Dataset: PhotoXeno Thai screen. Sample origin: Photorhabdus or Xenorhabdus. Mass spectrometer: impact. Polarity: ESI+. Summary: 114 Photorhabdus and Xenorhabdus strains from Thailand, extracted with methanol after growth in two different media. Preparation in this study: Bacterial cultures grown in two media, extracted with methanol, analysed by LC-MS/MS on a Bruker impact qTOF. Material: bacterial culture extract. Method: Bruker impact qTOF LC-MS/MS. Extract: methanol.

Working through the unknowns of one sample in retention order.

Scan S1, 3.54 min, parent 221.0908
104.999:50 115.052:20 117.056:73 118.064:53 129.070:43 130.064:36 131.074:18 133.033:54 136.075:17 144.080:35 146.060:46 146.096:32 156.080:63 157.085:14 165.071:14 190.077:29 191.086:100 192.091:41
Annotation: Best ion formula, uncertain: C11H13N2O3+.

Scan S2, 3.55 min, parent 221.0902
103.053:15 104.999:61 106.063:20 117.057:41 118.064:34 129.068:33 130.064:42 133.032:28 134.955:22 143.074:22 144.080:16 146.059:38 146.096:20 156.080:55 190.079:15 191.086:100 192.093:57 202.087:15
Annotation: Best ion formula, uncertain: C11H13N2O3+.

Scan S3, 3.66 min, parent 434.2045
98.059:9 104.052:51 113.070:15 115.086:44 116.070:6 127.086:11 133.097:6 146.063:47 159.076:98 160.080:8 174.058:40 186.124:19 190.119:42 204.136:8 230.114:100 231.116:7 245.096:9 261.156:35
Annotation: C17H32N5O6S+; most likely C17H31N5O6S as [M+H]+. No structure assigned. Confidence 0.81.
Peak assignments: 174.058 C7H12NO2S+ | 159.076 C6H11N2O3+ | 146.063 C6H12NOS+ | 127.086 C6H11N2O+ | 116.070 C5H10NO2+ | 115.086 C5H11N2O+ | 113.070 C5H9N2O+ | 104.052 C4H10NS+ | 98.059 C5H8NO+
Ranked candidates for C17H31N5O6S [M+H]+: CNC(=O)NCCCC(NC(=O)C(C)NC(=O)C(CCSC)NC(C)=O)C(=O)O (in silico) 11% | not listed 89%

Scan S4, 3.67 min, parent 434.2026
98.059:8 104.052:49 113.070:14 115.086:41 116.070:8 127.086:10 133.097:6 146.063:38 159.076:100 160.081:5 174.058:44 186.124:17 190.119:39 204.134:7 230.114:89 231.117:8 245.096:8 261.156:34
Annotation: C17H32N5O6S+; most likely C17H31N5O6S as [M+H]+. No structure assigned. Confidence 0.81.
Peak assignments: 204.134 C8H18N3O3+ | 190.119 C7H16N3O3+ | 186.124 C8H16N3O2+ | 174.058 C7H12NO2S+ | 159.076 C6H11N2O3+ | 146.063 C6H12NOS+ | 127.086 C6H11N2O+ | 116.070 C5H10NO2+ | 115.086 C5H11N2O+ | 113.070 C5H9N2O+ | 104.052 C4H10NS+ | 98.059 C5H8NO+
Ranked candidates for C17H31N5O6S [M+H]+: CNC(=O)NCCCC(NC(=O)C(C)NC(=O)C(CCSC)NC(C)=O)C(=O)O (in silico) 11% | not listed 89%

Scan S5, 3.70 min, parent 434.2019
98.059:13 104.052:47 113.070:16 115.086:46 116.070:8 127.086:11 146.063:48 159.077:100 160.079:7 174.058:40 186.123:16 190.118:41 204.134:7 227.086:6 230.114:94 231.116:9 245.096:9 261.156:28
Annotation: C17H32N5O6S+; most likely C17H31N5O6S as [M+H]+. No structure assigned. Confidence 0.81.
Peak assignments: 204.134 C8H18N3O3+ | 190.118 C7H16N3O3+ | 186.123 C8H16N3O2+ | 174.058 C7H12NO2S+ | 159.077 C6H11N2O3+ | 146.063 C6H12NOS+ | 127.086 C6H11N2O+ | 116.070 C5H10NO2+ | 115.086 C5H11N2O+ | 113.070 C5H9N2O+ | 104.052 C4H10NS+ | 98.059 C5H8NO+
Ranked candidates for C17H31N5O6S [M+H]+: CNC(=O)NCCCC(NC(=O)C(C)NC(=O)C(CCSC)NC(C)=O)C(=O)O (in silico) 11% | not listed 89%

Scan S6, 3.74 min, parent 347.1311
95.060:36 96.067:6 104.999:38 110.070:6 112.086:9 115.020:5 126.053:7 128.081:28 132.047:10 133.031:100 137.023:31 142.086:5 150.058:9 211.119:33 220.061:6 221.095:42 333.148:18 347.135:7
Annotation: Best ion formula, uncertain: C16H19N4O5+. Confidence 0.51.
Peak assignments: 347.135 C16H19N4O5+ (precursor) | 220.061 C11H10NO4+ | 211.119 C9H15N4O2+ | 142.086 C7H12NO2+ | 137.023 C7H5O3+ | 128.081 C5H10N3O+ | 126.053 C6H8NO2+ | 112.086 C5H10N3+ | 110.070 C5H8N3+ | 95.060 C5H7N2+
Ranked candidates for C16H18N4O5 [M+H]+: CC1OC(c2cccc(O)c2O)=NC1C(=O)N(O)CCc1c[nH]cn1 23% | OPV, CC1ON(CCc2cnc[nH]2)C(=O)C1NC(=O)c1cccc(O)c1O 20% | not listed 57%

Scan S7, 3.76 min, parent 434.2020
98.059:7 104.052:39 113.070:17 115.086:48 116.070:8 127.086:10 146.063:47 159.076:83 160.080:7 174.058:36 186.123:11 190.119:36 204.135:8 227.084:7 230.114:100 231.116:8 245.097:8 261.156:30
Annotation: C17H32N5O6S+; most likely C17H31N5O6S as [M+H]+. No structure assigned. Confidence 0.81.
Peak assignments: 227.084 C10H15N2O2S+ | 186.123 C8H16N3O2+ | 174.058 C7H12NO2S+ | 159.076 C6H11N2O3+ | 146.063 C6H12NOS+ | 127.086 C6H11N2O+ | 116.070 C5H10NO2+ | 115.086 C5H11N2O+ | 113.070 C5H9N2O+ | 104.052 C4H10NS+ | 98.059 C5H8NO+
Ranked candidates for C17H31N5O6S [M+H]+: CNC(=O)NCCCC(NC(=O)C(C)NC(=O)C(CCSC)NC(C)=O)C(=O)O (in silico) 11% | not listed 89%

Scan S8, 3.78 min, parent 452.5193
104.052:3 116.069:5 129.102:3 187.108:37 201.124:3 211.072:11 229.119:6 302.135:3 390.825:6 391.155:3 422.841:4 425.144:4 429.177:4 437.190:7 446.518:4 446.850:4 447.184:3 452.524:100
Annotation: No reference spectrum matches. No confident formula. Small ions: 116.069 C5H10NO2+.

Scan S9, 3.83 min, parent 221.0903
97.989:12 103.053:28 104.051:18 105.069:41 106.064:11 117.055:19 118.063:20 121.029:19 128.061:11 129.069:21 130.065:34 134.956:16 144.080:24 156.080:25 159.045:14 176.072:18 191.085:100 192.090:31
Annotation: Best ion formula, uncertain: C11H13N2O3+. A better scan would help confirm this. Confidence 0.79.
Peak assignments: 176.072 C10H10NO2+ (CH3NO lost) | 130.065 C9H8N+ (C2H5NO3 lost) | 129.069 C10H9+ (CH4N2O3 lost) | 121.029 C7H5O2+ | 118.063 C8H8N+ | 117.055 C5H9O3+ | 106.064 C7H8N+ | 105.069 C8H9+ | 103.053 C8H7+

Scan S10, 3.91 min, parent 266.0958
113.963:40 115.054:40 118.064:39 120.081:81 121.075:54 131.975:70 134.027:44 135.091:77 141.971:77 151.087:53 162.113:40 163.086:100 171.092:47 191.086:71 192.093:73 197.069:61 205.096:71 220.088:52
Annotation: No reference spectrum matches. Ranked ion formulas (unconfirmed): C12H16N3O2S+, score 0.27.

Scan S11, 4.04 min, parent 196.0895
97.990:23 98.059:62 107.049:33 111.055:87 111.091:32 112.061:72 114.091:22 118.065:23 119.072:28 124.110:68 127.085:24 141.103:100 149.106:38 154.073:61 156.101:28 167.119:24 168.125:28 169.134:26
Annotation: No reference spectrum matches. No confident formula.

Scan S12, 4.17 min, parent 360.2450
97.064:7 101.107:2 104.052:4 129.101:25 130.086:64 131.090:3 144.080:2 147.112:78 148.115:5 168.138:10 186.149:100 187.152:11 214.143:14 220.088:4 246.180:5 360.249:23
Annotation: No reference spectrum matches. Ranked ion formulas (unconfirmed): C17H34N3O5+, score 0.15.

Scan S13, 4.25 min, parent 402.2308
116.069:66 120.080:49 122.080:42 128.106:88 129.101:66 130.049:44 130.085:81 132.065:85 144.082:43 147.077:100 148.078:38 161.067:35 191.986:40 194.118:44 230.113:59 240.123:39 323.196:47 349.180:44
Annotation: C17H32N5O6+; most likely C17H31N5O6 as [M+H]+. No structure assigned. A better scan would help confirm this. Confidence 0.88.
Peak assignments: 240.123 C12H18NO4+ | 230.113 C9H16N3O4+ | 194.118 C11H16NO2+ | 161.067 C4H9N4O3+ | 147.077 C5H11N2O3+ | 132.065 C5H10NO3+ | 130.085 C6H12NO2+ | 130.049 C5H8NO3+ | 129.101 C6H13N2O+ | 128.106 C7H14NO+ | 122.080 C4H12NO3+ | 120.080 C8H10N+ | 116.069 C5H10NO2+

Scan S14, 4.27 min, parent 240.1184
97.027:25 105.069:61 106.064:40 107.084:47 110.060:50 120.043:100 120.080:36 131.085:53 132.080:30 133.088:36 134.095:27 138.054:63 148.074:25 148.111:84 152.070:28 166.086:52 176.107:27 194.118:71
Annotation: C12H18NO4+; most likely C12H17NO4 as [M+H]+. No structure assigned. A better scan would help confirm this. Confidence 0.73.
Peak assignments: 194.118 C11H16NO2+ (CH2O2 lost) | 176.107 C11H14NO+ (CH2O2 + H2O lost) | 152.070 C8H10NO2+ (C4H8O2 lost) | 148.111 C10H14N+ (C2H4O4 lost) | 148.074 C9H10NO+ (C3H8O3 lost) | 138.054 C7H8NO2+ | 132.080 C9H10N+ | 120.080 C8H10N+ | 120.043 C7H6NO+ | 110.060 C6H8NO+ | 107.084 C8H11+ | 106.064 C7H8N+ | 105.069 C8H9+ | 97.027 C5H5O2+
Ranked candidates for C12H17NO4 [M+H]+: CC1=C(C(=O)O)C(C(C)C)C(C(=O)O)=C(C)N1 11% | CCCC1C(C(=O)O)=C(C)NC(C)=C1C(=O)O 7% | not listed 82%

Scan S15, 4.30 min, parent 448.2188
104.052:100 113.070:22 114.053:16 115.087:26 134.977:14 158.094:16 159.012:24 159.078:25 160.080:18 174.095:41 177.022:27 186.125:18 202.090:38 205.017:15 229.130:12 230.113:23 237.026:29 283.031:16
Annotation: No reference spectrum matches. No confident formula. Small ions: 115.087 C5H11N2O+.

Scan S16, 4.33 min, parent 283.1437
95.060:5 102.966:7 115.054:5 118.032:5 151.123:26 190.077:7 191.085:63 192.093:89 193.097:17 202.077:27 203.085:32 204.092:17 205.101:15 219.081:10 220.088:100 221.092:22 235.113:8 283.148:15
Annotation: Probably not a sample metabolite as such: calcium adduct ion, CaC10H27O6+. Confidence 0.76.

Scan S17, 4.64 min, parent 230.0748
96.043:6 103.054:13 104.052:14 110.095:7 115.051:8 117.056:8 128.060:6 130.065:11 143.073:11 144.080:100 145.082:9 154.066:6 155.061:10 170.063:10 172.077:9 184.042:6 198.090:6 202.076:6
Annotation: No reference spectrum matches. Ranked ion formulas (unconfirmed): C12H12N3S+, score 0.09.

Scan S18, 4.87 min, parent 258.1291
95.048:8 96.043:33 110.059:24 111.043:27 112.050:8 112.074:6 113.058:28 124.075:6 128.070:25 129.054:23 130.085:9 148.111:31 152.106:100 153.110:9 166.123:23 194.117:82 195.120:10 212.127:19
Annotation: C12H20NO5+; most likely C12H19NO5 as [M+H]+. No structure assigned. Confidence 0.73.
Peak assignments: 212.127 C11H18NO3+ (CH2O2 lost) | 194.117 C11H16NO2+ (CH2O2 + H2O lost) | 166.123 C10H16NO+ (C2H4O4 lost) | 152.106 C9H14NO+ | 148.111 C10H14N+ | 130.085 C6H12NO2+ | 129.054 C6H9O3+ | 128.070 C6H10NO2+ | 113.058 C6H9O2+ | 112.074 C6H10NO+ | 111.043 C6H7O2+ | 110.059 C6H8NO+ | 96.043 C5H6NO+ | 95.048 C6H7O+

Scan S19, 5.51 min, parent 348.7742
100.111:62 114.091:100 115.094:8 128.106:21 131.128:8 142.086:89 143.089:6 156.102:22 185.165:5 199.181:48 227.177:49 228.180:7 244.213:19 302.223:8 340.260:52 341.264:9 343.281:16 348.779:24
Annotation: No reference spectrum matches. No confident formula. Small ions: 131.128 C5H15N4+, 100.111 C6H14N+.

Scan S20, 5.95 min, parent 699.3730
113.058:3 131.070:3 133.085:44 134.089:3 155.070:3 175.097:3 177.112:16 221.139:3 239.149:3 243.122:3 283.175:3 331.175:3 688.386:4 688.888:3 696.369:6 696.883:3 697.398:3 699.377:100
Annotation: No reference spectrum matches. Ranked ion formulas (unconfirmed): C32H59O16+, score 0.16; C39H55O11+, score 0.11.

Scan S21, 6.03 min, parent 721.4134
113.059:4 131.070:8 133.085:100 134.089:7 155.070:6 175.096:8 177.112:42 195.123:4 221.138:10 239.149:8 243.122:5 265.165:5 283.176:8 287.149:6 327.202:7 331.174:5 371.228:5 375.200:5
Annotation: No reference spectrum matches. Ranked ion formulas (unconfirmed): C39H61O12+, score 0.15.

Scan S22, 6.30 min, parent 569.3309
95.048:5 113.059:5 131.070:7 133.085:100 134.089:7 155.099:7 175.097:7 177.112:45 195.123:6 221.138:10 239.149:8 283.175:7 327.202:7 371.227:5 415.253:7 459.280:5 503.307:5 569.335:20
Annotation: Best ion formula, uncertain: C31H45N4O6+. This ion alone may not settle the call. Confidence 0.55.
Peak assignments: 569.335 C31H45N4O6+ (precursor) | 503.307 C28H43N2O6+ (C3H2N2 lost) | 459.280 C26H39N2O5+ | 283.175 C13H23N4O3+ | 113.059 C6H9O2+ | 95.048 C6H7O+

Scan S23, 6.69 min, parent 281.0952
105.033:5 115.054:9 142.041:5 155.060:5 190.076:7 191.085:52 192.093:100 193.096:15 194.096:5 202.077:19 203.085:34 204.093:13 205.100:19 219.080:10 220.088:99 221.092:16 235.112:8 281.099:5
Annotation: Probably not a sample metabolite as such: calcium adduct ion, CaC14H22OCl+. Confidence 0.53.

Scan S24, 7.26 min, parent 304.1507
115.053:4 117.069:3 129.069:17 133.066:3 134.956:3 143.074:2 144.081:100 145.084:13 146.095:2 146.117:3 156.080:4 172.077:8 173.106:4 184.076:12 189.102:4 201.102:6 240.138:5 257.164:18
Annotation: Best ion formula, uncertain: C17H22NO4+. Likely class: Indoles and derivatives. Confidence 0.57.
Peak assignments: 240.138 C16H18NO+ (CH2O2 + H2O lost) | 184.076 C12H10NO+ | 172.077 C11H10NO+ | 129.069 C10H9+ | 115.053 C9H7+
Ranked candidates for C17H21NO4 [M+H]+: diethyl 2-[(2-methyl-1H-indol-3-yl)methyl]propanedioate, CCOC(=O)C(Cc1c(C)[nH]c2ccccc12)C(=O)OCC 18% | diethyl 2-[(1R)-1-(1H-indol-3-yl)ethyl]propanedioate, CCOC(=O)C(C(=O)OCC)C(C)c1c[nH]c2ccccc12 4% | not listed 78%

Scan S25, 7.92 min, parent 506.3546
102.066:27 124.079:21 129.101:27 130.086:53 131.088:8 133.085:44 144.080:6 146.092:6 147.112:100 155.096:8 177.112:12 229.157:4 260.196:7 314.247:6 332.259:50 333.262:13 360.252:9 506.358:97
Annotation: C28H48N3O5+; most likely C28H47N3O5 as [M+H]+. No structure assigned. Confidence 0.79.
Peak assignments: 506.358 C28H48N3O5+ (precursor) | 360.252 C22H34NO3+ | 332.259 C21H34NO2+ | 314.247 C21H32NO+ | 147.112 C6H15N2O2+ | 146.092 C5H12N3O2+ | 130.086 C6H12NO2+ | 129.101 C6H13N2O+ | 102.066 C3H8N3O+
